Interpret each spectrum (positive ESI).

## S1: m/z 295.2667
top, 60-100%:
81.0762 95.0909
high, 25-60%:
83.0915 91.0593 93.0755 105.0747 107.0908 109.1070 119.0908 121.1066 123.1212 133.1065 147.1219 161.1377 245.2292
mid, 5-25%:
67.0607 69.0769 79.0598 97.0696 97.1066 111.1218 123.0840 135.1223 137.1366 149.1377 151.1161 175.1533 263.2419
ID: Tentative composition C19H35O2+. Some main peaks are unassigned, so the spectrum may be mixed. RT = 7.8 min

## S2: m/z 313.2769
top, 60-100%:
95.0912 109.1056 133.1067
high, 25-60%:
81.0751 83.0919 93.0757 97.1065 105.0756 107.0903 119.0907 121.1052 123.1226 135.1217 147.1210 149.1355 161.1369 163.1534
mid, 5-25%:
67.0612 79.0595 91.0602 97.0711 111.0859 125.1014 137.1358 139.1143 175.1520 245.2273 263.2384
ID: Tentative composition C19H37O3+. This scan alone may not settle the call. Some main peaks are unassigned, so the spectrum may be mixed. RT = 7.7 min

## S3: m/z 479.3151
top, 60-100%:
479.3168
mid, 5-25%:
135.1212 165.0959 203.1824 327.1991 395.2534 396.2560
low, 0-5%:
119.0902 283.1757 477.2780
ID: Tentative composition C29H44NaO4+. This scan alone may not settle the call. RT = 7.7 min

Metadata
Source: Mus musculus
Acquired on: impact
Study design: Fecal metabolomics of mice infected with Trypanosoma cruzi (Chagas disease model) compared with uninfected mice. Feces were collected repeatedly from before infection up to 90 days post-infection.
Material: feces
Extract: 50% methanol
Latitude and longitude as deposited: 32.84 N, 117.26 W
Time: day 64 post-infection
Health: Chagas disease (infected)
Infection phase: post
Treatment: Trypanosoma cruzi infection (CL+Luc)
Method: LC-MS C18 positive ESI, maXis Impact
Accession: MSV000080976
